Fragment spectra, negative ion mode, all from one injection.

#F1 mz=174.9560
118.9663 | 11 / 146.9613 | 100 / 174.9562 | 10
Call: Probably not a sample metabolite as such: calcium adduct ion, CaC3H3O6-. Estimated probability 0.89.

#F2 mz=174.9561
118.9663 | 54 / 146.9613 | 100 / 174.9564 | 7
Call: Probably not a sample metabolite as such: calcium adduct ion, CaC3H3O6-. A better scan would help confirm this. Estimated probability 0.87.

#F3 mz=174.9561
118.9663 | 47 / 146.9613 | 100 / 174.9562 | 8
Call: Probably not a sample metabolite as such: calcium adduct ion, CaC3H3O6-. A better scan would help confirm this. Estimated probability 0.87.

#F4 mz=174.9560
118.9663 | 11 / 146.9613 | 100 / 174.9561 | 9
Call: Probably not a sample metabolite as such: calcium adduct ion, CaC3H3O6-. Estimated probability 0.89.

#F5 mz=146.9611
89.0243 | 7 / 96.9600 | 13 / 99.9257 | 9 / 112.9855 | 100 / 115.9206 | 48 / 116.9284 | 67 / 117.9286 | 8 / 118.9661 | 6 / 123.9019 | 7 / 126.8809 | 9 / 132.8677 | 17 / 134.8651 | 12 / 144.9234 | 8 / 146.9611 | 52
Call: Reads as inorganic or metal-containing ion. Estimated probability 0.80.

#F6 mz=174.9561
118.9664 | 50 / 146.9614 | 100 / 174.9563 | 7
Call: Probably not a sample metabolite as such: calcium adduct ion, CaC3H3O6-. A better scan would help confirm this. Estimated probability 0.87.

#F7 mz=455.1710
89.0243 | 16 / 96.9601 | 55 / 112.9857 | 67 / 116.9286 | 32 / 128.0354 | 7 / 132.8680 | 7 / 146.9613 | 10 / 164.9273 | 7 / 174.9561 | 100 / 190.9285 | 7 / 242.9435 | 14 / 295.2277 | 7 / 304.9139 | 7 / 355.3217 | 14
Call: Ion formula C25H27O8-; adduct and structure open. A better scan would help confirm this. Some main peaks are unassigned, so the spectrum may be mixed.

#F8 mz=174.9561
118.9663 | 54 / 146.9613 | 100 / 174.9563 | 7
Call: Probably not a sample metabolite as such: calcium adduct ion, CaC3H3O6-. A better scan would help confirm this. Estimated probability 0.87.

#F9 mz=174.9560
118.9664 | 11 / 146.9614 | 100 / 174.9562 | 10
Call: Probably not a sample metabolite as such: calcium adduct ion, CaC3H3O6-. Estimated probability 0.89.

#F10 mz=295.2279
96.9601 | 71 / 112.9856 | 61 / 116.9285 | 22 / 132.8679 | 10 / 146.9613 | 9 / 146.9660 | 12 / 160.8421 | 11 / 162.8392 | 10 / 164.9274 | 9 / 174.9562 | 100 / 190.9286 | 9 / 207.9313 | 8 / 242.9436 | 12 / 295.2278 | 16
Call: Reads as inorganic or metal-containing ion. Estimated probability 0.80.

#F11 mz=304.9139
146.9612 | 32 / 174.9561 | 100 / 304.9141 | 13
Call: Reads as inorganic or metal-containing ion. A better scan would help confirm this. Estimated probability 0.78.

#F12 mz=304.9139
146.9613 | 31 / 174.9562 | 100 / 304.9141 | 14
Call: Reads as inorganic or metal-containing ion. A better scan would help confirm this. Estimated probability 0.78.

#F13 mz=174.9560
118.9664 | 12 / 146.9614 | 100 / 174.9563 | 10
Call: Probably not a sample metabolite as such: calcium adduct ion, CaC3H3O6-. Estimated probability 0.89.

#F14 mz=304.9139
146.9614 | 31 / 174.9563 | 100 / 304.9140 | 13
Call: Reads as inorganic or metal-containing ion. A better scan would help confirm this. Estimated probability 0.78.

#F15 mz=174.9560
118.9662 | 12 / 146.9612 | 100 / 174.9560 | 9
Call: Probably not a sample metabolite as such: calcium adduct ion, CaC3H3O6-. Estimated probability 0.89.

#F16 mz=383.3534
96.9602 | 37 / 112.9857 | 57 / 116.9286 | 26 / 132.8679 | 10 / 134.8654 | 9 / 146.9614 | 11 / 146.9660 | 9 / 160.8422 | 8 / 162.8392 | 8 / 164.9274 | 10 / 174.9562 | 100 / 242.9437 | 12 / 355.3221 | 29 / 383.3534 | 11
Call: Best ion formula, uncertain: C24H47O3-. Some main peaks are unassigned, so the spectrum may be mixed.

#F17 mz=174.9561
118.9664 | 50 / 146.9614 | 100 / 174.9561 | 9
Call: Probably not a sample metabolite as such: calcium adduct ion, CaC3H3O6-. A better scan would help confirm this. Estimated probability 0.87.

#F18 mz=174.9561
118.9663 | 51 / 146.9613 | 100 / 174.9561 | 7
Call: Probably not a sample metabolite as such: calcium adduct ion, CaC3H3O6-. A better scan would help confirm this. Estimated probability 0.87.

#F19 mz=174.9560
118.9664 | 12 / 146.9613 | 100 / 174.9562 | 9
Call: Probably not a sample metabolite as such: calcium adduct ion, CaC3H3O6-. Estimated probability 0.89.

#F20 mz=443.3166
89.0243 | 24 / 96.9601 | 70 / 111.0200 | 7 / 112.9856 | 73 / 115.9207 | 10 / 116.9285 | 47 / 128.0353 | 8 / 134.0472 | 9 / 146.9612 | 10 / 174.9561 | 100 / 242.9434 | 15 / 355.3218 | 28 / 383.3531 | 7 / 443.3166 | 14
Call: Small ions: 134.0472 C5H4N5-, 128.0353 C5H6NO3-, 111.0200 C4H3N2O2-, 89.0243 C3H5O3-. Possible markers: 89.0243 (lactate). Formula: undetermined. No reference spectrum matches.
